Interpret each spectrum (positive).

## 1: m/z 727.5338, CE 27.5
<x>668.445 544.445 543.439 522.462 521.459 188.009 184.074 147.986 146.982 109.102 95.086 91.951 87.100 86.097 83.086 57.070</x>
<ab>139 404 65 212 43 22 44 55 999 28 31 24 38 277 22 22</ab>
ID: Probably SM 33:1;O3, C38H77N2O7P, as [M+Na]+. A better scan would help confirm this. The spectrum may be mixed. Elutes at 7.1 min.
Peaks:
86.097: C5H12N+
146.982: C2H5NaO4P+
544.445: C29H64NNaO4P+

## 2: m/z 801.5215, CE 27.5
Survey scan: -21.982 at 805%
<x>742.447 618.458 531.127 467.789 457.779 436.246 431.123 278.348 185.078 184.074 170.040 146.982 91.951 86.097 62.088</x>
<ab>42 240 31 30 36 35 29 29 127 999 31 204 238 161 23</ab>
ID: Tentatively the lipid PC 38:9 (C46H74NO8P, [M+H]+). The selected precursor is its M+1 isotope peak. Elutes at 7.1 min.

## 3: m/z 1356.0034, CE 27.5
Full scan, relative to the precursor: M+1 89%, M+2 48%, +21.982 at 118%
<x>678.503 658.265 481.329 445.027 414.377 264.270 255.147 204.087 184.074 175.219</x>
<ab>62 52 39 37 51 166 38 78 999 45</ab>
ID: Tentatively the lipid PC 28:0 (C36H72NO8P, [2M+H]+). Another ion of the same compound would help confirm this. Elutes at 7.1 min.
Peaks:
184.074: C5H15NO4P+
204.087: C8H14NO5+
264.270: C18H34N+
414.377: C28H48NO+

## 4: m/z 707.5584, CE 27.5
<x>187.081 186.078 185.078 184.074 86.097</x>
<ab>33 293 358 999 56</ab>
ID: Tentatively the lipid SM 33:1;O3 (C38H77N2O7P, [M+H]+). The selected precursor is its M+2 isotope peak. The spectrum may be mixed. Elutes at 7.1 min.

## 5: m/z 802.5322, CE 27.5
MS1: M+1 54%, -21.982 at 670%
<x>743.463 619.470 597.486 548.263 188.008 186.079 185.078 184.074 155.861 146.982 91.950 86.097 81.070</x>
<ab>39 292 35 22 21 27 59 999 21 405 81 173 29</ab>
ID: Best ion formula, uncertain: C44H78NNaO8P+. Likely class: Glycerophospholipids. Elutes at 7.2 min.
Peaks:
86.097: C5H12N+
146.982: C2H5NaO4P+

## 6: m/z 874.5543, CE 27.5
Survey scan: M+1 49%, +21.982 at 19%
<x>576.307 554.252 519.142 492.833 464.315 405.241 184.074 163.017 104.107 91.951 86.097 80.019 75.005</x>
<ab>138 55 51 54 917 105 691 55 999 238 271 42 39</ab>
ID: By mass alone: 104.107 C5H14NO+, 86.097 C5H12N+. Elutes at 7.2 min.

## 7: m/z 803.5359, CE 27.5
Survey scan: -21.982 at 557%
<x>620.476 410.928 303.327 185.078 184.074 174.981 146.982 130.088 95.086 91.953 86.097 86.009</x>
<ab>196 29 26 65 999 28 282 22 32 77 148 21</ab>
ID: Best ion formula, uncertain: C44H78NNaO8P+. Likely class: Glycerophospholipids. The selected precursor is its M+1 isotope peak. Elutes at 7.2 min.

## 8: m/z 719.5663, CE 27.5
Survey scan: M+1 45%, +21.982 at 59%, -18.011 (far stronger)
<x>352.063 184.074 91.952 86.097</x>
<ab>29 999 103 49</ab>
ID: Best ion formula, uncertain: C39H80N2O7P+. Elutes at 7.2 min.
Peaks:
86.097: C5H12N+
184.074: C5H15NO4P+

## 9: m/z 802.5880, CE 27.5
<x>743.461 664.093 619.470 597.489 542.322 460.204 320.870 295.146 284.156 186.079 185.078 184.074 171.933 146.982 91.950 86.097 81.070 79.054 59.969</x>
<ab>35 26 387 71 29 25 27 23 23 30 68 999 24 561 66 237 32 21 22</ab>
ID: Tentatively the lipid PC 36:3;O (C44H82NO9P, [M+H]+). The selected precursor is its M+2 isotope peak. The spectrum may be mixed. Elutes at 7.2 min.

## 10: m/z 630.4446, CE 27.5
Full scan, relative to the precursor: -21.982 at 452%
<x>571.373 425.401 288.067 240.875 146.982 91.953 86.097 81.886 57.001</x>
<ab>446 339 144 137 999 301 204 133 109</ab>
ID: Likely formula C32H66NO7P ([M+Na]+, ion C32H66NNaO7P+). Likely class: Glycerophospholipids. Elutes at 7.2 min.
Peaks:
86.097: C5H12N+
146.982: C2H5NaO4P+
425.401: C27H53O3+
571.373: C29H57NaO7P+ loss of C3H9N

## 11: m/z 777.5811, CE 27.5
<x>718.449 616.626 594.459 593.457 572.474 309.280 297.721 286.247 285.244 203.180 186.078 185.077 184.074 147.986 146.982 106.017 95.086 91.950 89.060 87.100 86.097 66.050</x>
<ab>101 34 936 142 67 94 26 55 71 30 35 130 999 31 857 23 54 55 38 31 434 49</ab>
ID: Tentatively the lipid SM 40:6;O2 (C45H81N2O6P, [M+H]+). The spectrum may be mixed. Elutes at 7.2 min.

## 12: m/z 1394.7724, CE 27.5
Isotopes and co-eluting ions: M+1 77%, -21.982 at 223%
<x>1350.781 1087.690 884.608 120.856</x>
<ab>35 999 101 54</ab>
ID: Tentatively CCCCCCCCCCCCCC=CC(O)C(COC1OC(CO)C(OC2OC(CO)C(OC3OC(CO)C(O)C(O)C3NC(C)=O)C(OC3(C(=O)O)CC(O)C(NC(=O)CO)C(C(O)C(O)CO)O3)C2O)C(O)C1O)NC(=O)CCCCCCCCCCCCCCC or a related isomer (C65H117N3O27, [M+Na]+). Elutes at 7.2 min.
Possible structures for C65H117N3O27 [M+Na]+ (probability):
30% CCCCCCCCCCCCCC=CC(O)C(COC1OC(CO)C(OC2OC(CO)C(OC3OC(CO)C(O)C(O)C3NC(C)=O)C(OC3(C(=O)O)CC(O)C(NC(=O)CO)C(C(O)C(O)CO)O3)C2O)C(O)C1O)NC(=O)CCCCCCCCCCCCCCC
70% not listed

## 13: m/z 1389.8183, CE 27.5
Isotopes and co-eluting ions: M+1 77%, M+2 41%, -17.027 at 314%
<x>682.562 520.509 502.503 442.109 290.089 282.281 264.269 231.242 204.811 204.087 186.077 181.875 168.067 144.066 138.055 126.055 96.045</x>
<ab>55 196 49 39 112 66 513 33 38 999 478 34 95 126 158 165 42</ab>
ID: Tentatively CCCCCCCCCCCCCC=CC(O)C(COC1OC(CO)C(OC2OC(CO)C(OC3OC(CO)C(O)C(O)C3NC(C)=O)C(OC3(C(=O)O)CC(O)C(NC(=O)CO)C(C(O)C(O)CO)O3)C2O)C(O)C1O)NC(=O)CCCCCCCCCCCCCCC or a related isomer (C65H117N3O27, [M+NH4]+). Elutes at 7.2 min.
Peaks:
96.045: C5H6NO+
126.055: C6H8NO2+
138.055: C7H8NO2+
144.066: C6H10NO3+
168.067: C8H10NO3+
186.077: C8H12NO4+
204.087: C8H14NO5+
264.269: C18H34N+
282.281: C18H36NO+
290.089: C11H16NO8+
502.503: C34H64NO+
Possible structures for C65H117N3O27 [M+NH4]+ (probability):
17% CCCCCCCCCCCCCC=CC(O)C(COC1OC(CO)C(OC2OC(CO)C(OC3OC(CO)C(O)C(O)C3NC(C)=O)C(OC3(C(=O)O)CC(O)C(NC(=O)CO)C(C(O)C(O)CO)O3)C2O)C(O)C1O)NC(=O)CCCCCCCCCCCCCCC
83% not listed

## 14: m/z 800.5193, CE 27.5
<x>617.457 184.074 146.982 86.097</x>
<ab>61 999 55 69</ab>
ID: Best ion formula, uncertain: C44H76NNaO8P+. Likely class: Glycerophospholipids. The spectrum may be mixed. Elutes at 7.2 min.
Peaks:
86.097: C5H12N+
146.982: C2H5NaO4P+

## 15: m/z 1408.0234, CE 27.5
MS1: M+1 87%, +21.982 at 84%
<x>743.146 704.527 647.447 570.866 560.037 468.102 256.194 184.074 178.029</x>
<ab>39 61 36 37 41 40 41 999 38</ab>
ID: Probably PC 30:1, C38H74NO8P, as [2M+H]+. Another ion of the same compound would help confirm this. Elutes at 7.2 min.
Peaks:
184.074: C5H15NO4P+

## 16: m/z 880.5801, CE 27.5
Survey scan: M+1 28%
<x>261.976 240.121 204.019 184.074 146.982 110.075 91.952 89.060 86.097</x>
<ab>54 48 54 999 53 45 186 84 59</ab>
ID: Best ion formula, uncertain: C52H83NO8P+. Likely class: Glycerophospholipids. Elutes at 7.2 min.
Peaks:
86.097: C5H12N+
184.074: C5H15NO4P+
261.976: C7H5NO8P+

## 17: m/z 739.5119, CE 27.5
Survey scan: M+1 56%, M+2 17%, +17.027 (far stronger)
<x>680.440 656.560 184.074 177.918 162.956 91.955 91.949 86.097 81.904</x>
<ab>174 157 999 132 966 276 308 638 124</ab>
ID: Probably SM 34:2;O2, C39H77N2O6P, as [M+K]+. Another ion of the same compound would help confirm this. Elutes at 7.2 min.
Peaks:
86.097: C5H12N+
162.956: C2H5KO4P+
680.440: C36H68KNO6P+ loss of C3H9N

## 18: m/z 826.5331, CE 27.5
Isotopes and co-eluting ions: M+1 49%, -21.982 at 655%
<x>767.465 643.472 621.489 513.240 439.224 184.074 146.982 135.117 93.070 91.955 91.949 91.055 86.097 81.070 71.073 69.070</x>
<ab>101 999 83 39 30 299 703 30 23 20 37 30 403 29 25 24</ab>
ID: Likely formula C46H78NO8P ([M+Na]+, ion C46H78NNaO8P+). Likely class: Glycerophospholipids. Elutes at 7.3 min.
Peaks:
86.097: C5H12N+
146.982: C2H5NaO4P+
767.465: C43H69NaO8P+ loss of C3H9N

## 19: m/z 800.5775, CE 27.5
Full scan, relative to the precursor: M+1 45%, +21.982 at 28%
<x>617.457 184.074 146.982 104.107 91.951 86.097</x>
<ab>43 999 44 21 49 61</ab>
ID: Tentatively the lipid PC 36:3;O (C44H82NO9P, [M+H]+). Elutes at 7.3 min.
Peaks:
86.097: C5H12N+
184.074: C5H15NO4P+
617.457: C34H66O7P+

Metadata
Organism or sample type: Mus musculus
MS platform: Thermo Q Exactive Orbitrap
Study design: Mice on different diets (control, high-fat diet, linoleic acid-enriched diet) were treated with dimethyl fumarate or vehicle in an EAE model of multiple sclerosis. Plasma lipidomics tests how diet changes the response to dimethyl fumarate.
Medium: linoleic acid-enriched diet
Material: blood plasma
Treatment: dimethyl fumarate
This injection: chromatography: Reversed phase; Thermo Acclaim C30 (150 x 2.1mm,3um); diet: LA
Dataset: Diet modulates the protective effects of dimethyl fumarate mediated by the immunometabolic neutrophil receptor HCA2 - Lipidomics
